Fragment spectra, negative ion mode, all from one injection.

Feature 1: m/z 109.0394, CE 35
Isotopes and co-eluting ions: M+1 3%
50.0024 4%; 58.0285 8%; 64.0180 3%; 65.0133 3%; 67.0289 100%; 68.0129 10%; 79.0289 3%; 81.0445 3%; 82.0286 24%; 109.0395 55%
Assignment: Neutral losses: HCN to 82.0286, C2H2O to 67.0289. No formula scored well. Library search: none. Eluted at 12.0 min.

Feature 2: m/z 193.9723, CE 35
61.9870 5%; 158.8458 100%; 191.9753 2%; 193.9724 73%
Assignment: Reads as inorganic or metal-containing ion. Eluted at 12.0 min.

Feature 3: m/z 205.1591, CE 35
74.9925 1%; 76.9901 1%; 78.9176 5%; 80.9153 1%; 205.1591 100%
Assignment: The ion is C14H21O-. A better scan would help confirm this. Eluted at 12.0 min.

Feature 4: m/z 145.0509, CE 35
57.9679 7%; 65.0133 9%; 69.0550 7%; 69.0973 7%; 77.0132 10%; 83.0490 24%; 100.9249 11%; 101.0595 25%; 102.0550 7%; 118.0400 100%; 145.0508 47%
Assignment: Ion formula probably C6H9O4-. A better scan would help confirm this. Much of the strong signal is not assigned to this ion. Eluted at 12.1 min.

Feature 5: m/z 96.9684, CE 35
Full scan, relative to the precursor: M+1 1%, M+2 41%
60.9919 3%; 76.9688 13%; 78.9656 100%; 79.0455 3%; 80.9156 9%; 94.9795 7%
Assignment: Reads as inorganic or metal-containing ion. Eluted at 12.1 min.

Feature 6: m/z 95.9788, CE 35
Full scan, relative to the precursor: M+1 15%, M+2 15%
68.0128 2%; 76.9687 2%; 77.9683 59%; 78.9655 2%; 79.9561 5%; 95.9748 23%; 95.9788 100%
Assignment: Reads as inorganic or metal-containing ion. Eluted at 12.1 min.

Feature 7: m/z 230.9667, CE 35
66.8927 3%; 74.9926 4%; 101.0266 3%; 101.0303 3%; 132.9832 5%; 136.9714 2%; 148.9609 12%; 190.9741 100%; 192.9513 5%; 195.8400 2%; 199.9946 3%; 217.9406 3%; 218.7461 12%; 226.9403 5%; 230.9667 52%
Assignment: Reads as inorganic or metal-containing ion. Eluted at 12.2 min.

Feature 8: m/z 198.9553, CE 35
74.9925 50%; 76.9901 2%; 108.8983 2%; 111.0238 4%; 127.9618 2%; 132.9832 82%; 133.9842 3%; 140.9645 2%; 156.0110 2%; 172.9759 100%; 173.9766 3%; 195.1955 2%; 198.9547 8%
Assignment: Reads as inorganic or metal-containing ion. Eluted at 12.2 min.

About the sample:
Acquired on: Q Exactive
Study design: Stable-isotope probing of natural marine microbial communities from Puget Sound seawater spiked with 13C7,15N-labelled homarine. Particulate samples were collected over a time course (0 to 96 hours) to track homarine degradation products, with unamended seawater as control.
Method: HILIC negative mode DDA
Run type: blank
Data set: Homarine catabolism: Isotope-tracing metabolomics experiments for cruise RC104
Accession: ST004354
